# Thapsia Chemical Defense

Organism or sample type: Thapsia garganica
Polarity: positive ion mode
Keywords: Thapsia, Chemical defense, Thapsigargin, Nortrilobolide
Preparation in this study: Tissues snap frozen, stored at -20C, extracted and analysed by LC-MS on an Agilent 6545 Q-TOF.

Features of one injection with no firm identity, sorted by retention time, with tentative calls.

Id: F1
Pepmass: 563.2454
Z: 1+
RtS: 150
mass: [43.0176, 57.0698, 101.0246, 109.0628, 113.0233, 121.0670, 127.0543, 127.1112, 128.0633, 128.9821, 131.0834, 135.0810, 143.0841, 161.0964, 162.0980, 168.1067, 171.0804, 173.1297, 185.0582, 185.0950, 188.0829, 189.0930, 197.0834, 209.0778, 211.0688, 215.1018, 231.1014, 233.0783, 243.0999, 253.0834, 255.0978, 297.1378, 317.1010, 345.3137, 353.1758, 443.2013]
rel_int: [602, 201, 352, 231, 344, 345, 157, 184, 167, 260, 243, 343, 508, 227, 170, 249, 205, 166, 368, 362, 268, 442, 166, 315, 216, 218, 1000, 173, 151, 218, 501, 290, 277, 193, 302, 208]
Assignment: Likely formula C27H40O11 ([M+Na]+, ion C27H40NaO11+). A better scan would help confirm this. Estimated probability 0.91.

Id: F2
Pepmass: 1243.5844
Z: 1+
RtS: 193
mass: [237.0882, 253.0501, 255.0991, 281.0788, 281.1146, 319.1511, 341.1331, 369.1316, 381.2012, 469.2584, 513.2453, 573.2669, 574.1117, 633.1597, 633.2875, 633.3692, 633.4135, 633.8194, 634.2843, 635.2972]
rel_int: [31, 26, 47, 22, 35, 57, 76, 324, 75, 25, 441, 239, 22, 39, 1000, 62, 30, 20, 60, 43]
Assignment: Composition C62H92NaO24+; not identified further. Another ion of the same compound would help confirm this. Much of the strong signal is not assigned to this ion.

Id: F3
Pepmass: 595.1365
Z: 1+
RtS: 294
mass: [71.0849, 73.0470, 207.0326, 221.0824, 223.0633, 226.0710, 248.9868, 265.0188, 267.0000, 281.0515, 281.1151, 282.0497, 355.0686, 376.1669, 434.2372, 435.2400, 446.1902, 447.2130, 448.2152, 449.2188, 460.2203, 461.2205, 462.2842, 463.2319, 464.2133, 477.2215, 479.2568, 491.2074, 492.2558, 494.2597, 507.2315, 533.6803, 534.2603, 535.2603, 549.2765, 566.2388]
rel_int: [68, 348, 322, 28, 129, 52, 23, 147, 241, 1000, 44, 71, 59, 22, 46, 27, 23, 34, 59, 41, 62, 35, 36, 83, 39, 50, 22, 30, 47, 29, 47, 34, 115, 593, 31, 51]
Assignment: Likely siloxane background ion. A better scan would help confirm this. Estimated probability 0.93.

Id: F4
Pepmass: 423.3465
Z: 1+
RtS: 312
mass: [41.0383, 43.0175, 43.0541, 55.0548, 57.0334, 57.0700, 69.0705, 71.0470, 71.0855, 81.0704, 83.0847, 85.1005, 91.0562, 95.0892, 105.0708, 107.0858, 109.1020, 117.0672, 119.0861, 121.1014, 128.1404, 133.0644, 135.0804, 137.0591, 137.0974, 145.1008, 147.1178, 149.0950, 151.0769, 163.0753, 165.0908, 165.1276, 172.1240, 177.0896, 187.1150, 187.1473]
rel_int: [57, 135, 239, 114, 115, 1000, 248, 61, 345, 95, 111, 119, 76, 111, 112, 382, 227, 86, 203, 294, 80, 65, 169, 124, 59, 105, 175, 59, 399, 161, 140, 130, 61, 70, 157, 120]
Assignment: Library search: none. No formula scored well. Low-mass fragments fit 121.1014 C9H13+, 107.0858 C8H11+, 71.0855 C5H11+, 69.0705 C5H9+, 57.0700 C4H9+.

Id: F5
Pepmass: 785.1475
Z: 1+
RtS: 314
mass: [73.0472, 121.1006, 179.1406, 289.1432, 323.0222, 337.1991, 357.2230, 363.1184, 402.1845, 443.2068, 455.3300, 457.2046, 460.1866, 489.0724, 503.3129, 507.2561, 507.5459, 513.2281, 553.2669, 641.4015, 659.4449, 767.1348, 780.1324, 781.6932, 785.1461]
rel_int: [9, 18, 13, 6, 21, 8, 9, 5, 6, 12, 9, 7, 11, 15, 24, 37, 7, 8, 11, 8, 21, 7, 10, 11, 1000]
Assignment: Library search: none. No formula scored well. Neutral losses: H2O to 767.1348. Low-mass fragments fit 121.1006 C9H13+.

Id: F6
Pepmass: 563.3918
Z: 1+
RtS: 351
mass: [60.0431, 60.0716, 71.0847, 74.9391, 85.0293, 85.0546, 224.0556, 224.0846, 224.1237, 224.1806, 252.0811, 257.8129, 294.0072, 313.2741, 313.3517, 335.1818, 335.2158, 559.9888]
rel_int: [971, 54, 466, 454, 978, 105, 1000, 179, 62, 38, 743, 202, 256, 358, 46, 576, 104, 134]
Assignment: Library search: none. No formula scored well. Low-mass fragments fit 85.0293 C4H5O2+, 71.0847 C5H11+.

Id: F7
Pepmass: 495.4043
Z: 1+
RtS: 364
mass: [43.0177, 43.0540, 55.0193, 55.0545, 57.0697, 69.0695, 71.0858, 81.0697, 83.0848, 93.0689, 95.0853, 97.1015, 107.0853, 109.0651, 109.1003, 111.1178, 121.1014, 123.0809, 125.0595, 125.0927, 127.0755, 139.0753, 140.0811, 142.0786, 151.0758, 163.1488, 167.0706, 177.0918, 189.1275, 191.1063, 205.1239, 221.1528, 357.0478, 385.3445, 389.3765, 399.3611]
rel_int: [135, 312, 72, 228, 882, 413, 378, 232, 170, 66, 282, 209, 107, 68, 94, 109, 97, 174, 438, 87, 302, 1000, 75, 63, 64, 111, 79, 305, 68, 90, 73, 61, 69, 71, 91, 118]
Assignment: Fragments: 139.0753 C8H11O2+, 125.0595 C7H9O2+, 71.0858 C5H11+, 69.0695 C5H9+, 57.0697 C4H9+, 43.0540 C3H7+. Ion formula probably C30H55O5+. Estimated probability 0.57.

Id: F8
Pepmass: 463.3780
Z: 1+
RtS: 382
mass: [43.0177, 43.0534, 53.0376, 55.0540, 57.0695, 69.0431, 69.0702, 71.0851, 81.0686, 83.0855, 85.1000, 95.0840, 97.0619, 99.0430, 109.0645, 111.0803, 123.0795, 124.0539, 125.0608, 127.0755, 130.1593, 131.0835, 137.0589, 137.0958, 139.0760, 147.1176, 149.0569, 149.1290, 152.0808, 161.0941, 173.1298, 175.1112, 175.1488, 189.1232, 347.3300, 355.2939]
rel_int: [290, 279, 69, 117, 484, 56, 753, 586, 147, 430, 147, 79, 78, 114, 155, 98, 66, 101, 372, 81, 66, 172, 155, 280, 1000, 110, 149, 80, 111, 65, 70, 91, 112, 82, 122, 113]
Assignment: Ion formula probably C29H51O4+. Estimated probability 0.53.

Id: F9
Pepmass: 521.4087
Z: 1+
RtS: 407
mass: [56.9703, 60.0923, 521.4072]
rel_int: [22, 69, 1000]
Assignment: Composition C32H54N2NaO2+; not identified further. Another ion of the same compound would help confirm this.

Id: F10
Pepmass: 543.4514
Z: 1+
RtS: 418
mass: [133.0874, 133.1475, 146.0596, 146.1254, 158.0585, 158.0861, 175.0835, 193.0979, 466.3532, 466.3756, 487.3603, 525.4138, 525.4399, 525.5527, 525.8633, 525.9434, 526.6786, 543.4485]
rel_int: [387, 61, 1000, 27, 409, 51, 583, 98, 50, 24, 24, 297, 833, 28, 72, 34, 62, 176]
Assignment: Ion formula probably C34H59N2O3+. A better scan would help confirm this. Estimated probability 0.75.

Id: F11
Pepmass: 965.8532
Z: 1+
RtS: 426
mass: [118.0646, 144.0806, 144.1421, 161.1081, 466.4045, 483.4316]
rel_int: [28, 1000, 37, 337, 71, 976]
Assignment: [2M+H]+ of C32H54N2O; a weak lead is Tryptamide 482.4, CCCCCCCCCCCCCCCCCCCCCC(=O)NCCc1c[nH]c2ccccc12 or something close to it. Class: Indoles and derivatives. Another ion of the same compound would help confirm this. Estimated probability 0.56.

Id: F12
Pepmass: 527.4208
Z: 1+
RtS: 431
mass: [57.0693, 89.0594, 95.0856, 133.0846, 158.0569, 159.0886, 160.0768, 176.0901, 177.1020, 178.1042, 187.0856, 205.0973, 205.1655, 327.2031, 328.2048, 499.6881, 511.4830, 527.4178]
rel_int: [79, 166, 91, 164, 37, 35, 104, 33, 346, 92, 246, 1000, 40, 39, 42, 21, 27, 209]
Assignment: Ion formula probably C33H55N2O3+. A better scan would help confirm this. Estimated probability 0.78.

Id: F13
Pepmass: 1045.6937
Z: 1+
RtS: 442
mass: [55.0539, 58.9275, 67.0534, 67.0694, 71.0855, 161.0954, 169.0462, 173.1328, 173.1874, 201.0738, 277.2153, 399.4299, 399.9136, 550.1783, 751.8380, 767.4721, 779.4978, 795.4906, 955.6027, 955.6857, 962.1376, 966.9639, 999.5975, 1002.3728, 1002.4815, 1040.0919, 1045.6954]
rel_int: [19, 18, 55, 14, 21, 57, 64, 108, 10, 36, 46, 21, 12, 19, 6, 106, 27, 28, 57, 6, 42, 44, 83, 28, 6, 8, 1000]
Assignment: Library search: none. No formula scored well. Low-mass fragments fit 173.1328 C13H17+, 71.0855 C5H11+, 67.0534 C5H7+, 55.0539 C4H7+.

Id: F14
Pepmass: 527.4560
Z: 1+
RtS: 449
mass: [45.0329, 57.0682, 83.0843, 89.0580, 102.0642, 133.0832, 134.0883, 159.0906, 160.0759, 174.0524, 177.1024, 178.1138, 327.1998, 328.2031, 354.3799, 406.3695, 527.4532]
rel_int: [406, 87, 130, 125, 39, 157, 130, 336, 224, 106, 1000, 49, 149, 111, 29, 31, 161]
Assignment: Fragment formulas: 177.1024 C10H13N2O+, 160.0759 C10H10NO+, 159.0906 C10H11N2+, 45.0329 C2H5O+. Ion formula probably C34H59N2O2+. Class: Indoles and derivatives. Estimated probability 0.54.
Ranked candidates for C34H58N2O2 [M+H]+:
N-lignoceroyl-5-hydroxytryptamide, CCCCCCCCCCCCCCCCCCCCCCCC(=O)NCCc1c[nH]c2ccc(O)cc12, p=0.30
other, p=0.70

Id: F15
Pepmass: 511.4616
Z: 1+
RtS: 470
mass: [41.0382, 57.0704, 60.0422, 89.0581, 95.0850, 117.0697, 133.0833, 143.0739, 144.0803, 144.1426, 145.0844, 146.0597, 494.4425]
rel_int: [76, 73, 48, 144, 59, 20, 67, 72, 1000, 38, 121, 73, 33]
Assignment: [M+H]+ of C34H58N2O; a weak lead is tryptamine-C24:0, CCCCCCCCCCCCCCCCCCCCCCCC(=O)NCCc1c[nH]c2ccccc12 or something close to it. Class: Indoles and derivatives. Estimated probability 0.68.
Ranked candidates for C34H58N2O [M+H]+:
tryptamine-C24:0, CCCCCCCCCCCCCCCCCCCCCCCC(=O)NCCc1c[nH]c2ccccc12, p=0.68
other, p=0.32

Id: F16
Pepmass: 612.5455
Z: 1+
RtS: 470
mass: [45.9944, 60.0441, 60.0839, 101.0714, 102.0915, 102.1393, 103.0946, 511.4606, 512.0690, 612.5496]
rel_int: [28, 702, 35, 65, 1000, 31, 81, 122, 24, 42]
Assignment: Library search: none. Candidate ion formulas, none certain: C39H70N3O2+, score 0.22. Low-mass fragments fit 101.0714 C4H9N2O+, 60.0441 C2H6NO+.
